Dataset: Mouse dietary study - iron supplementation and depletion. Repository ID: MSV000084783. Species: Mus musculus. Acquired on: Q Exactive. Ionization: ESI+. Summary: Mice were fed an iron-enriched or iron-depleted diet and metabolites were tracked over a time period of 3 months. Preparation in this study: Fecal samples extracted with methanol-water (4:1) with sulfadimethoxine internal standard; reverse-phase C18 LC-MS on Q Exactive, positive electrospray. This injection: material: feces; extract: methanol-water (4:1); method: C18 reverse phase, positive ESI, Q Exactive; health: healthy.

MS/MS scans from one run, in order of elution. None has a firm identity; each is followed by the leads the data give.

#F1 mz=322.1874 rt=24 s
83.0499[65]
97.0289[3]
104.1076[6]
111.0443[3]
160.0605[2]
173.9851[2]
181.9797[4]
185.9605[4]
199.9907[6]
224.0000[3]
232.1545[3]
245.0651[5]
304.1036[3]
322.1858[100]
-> Small ions: 104.1076 C5H14NO+, 83.0499 C5H7O+. Tentative formulas, best first: C14H28NO7+ (56% of fragment height). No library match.

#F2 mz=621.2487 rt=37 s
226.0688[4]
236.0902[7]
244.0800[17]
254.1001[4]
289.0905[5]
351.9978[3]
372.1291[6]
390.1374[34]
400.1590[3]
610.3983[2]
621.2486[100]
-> Tentative formulas, best first: C30H41N2O10S+ (88% of fragment height). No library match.

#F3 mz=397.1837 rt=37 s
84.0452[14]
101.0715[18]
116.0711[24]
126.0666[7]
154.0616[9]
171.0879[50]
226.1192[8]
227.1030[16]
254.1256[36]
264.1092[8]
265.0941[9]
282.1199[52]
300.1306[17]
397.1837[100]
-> C16H25N6O6+; most likely C16H24N6O6 as [M+H]+. No structure assigned. Class: Carboxylic acids and derivatives.
Peaks: 397.1837 = C16H25N6O6+ precursor | 300.1306 = C11H18N5O5+ | 282.1199 = C11H16N5O4+ | 265.0941 = C11H13N4O4+ | 264.1092 = C11H14N5O3+ | 254.1256 = C10H16N5O3+ | 227.1030 = C10H15N2O4+ | 226.1192 = C10H16N3O3+ | 171.0879 = C6H11N4O2+ | 154.0616 = C6H8N3O2+ | 126.0666 = C5H8N3O+ | 116.0711 = C5H10NO2+ | 101.0715 = C4H9N2O+ | 84.0452 = C4H6NO+

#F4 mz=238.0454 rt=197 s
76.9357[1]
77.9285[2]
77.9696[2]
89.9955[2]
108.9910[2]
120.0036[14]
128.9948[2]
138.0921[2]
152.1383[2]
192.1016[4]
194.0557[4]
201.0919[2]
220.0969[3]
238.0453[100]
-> Losses from the precursor: CO2 to 194.0557. Formula: undetermined. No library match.

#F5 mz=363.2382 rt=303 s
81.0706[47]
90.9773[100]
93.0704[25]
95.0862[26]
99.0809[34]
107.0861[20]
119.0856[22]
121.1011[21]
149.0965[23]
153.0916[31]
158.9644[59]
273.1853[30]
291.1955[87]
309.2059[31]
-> C18H35O7+; most likely C18H34O7 as [M+H]+. No structure assigned.
Peaks: 309.2059 = C18H29O4+ | 291.1955 = C18H27O3+ | 273.1853 = C18H25O2+ | 153.0916 = C9H13O2+ | 149.0965 = C10H13O+ | 121.1011 = C9H13+ | 119.0856 = C9H11+ | 107.0861 = C8H11+ | 99.0809 = C6H11O+ | 95.0862 = C7H11+ | 93.0704 = C7H9+ | 81.0706 = C6H9+

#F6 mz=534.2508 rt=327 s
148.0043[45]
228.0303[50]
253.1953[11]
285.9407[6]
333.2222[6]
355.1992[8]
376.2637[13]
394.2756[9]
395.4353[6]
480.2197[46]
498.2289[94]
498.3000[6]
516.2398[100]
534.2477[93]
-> Losses from the precursor: 3 H2O to 480.2197. Tentative formulas, best first: C26H41NNaO7S+ (86% of fragment height). Top candidate: [M+Na]+ of C26H41NO7S. Under C26H41NNaO7S+: assigned ions: 516.2398 C26H39NNaO6S+, 376.2637 C24H35NNaO+, 253.1953 C19H25+. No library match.

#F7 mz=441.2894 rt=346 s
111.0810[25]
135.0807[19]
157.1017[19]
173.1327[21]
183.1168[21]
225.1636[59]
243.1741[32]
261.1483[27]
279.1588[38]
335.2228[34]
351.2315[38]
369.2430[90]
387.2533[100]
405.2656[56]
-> Small ions: 173.1327 C13H17+, 157.1017 C12H13+, 111.0810 C7H11O+. Formula: undetermined. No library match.

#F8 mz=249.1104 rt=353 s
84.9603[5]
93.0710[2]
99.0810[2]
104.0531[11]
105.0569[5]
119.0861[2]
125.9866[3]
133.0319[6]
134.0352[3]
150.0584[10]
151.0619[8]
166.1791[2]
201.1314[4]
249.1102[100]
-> Small ions: 151.0619 C6H7N4O+, 119.0861 C9H11+, 99.0810 C6H11O+, 93.0710 C7H9+. Formula: undetermined. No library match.

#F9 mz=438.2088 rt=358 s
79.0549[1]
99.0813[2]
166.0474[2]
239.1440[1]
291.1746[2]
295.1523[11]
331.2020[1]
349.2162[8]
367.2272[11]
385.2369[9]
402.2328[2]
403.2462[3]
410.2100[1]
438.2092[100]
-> Losses from the precursor: HCl to 402.2328. Small ions: 99.0813 C6H11O+, 79.0549 C6H7+. Formula: undetermined. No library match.

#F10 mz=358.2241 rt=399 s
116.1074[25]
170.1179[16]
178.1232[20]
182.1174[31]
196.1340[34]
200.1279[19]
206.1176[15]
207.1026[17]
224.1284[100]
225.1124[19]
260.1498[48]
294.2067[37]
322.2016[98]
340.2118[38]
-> C18H32NO6+; most likely C18H31NO6 as [M+H]+. No structure assigned.
Peaks: 340.2118 = C18H30NO5+ | 322.2016 = C18H28NO4+ | 294.2067 = C17H28NO3+ | 260.1498 = C12H22NO5+ | 225.1124 = C12H17O4+ | 224.1284 = C12H18NO3+ | 196.1340 = C11H18NO2+ | 182.1174 = C10H16NO2+ | 178.1232 = C11H16NO+ | 170.1179 = C9H16NO2+ | 116.1074 = C6H14NO+

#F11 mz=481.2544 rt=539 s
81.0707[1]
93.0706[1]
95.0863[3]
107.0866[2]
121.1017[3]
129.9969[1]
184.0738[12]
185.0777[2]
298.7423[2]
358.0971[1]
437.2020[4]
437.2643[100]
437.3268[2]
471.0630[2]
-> Losses from the precursor: CO2 to 437.2643. Tentative formulas, best first: C24H37N2O8+ (73% of fragment height). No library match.

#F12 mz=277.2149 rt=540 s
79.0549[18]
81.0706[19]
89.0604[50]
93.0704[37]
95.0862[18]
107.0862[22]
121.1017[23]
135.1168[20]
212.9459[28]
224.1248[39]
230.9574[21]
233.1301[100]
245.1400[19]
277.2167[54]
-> Small ions: 135.1168 C10H15+, 121.1017 C9H13+, 107.0862 C8H11+, 95.0862 C7H11+, 93.0704 C7H9+, 89.0604 C4H9O2+, 81.0706 C6H9+, 79.0549 C6H7+. Often a marker: 89.0604 (polyethylene glycol unit); isomers are possible. Formula: undetermined. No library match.

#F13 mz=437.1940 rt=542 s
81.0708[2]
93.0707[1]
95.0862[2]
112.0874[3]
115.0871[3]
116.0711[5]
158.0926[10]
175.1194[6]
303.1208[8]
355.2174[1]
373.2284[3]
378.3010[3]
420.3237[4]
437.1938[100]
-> Small ions: 158.0926 C6H12N3O2+, 116.0711 C5H10NO2+, 115.0871 C5H11N2O+, 112.0874 C5H10N3+, 95.0862 C7H11+, 93.0707 C7H9+, 81.0708 C6H9+. Tentative formulas, best first: C22H25N6O4+ (67% of fragment height). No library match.

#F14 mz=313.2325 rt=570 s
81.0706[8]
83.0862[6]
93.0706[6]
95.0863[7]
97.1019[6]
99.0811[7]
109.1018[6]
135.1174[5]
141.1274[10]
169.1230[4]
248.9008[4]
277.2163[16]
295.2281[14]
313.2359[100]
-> Small ions: 135.1174 C10H15+, 109.1018 C8H13+, 99.0811 C6H11O+, 97.1019 C7H13+, 95.0863 C7H11+, 93.0706 C7H9+, 83.0862 C6H11+, 81.0706 C6H9+. Formula: undetermined. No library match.

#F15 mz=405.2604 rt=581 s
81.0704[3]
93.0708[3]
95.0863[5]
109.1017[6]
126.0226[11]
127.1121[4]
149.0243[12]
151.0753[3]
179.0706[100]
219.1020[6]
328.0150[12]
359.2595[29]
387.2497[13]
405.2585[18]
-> Losses from the precursor: H2O to 387.2497. Small ions: 109.1017 C8H13+. Formula: undetermined. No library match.
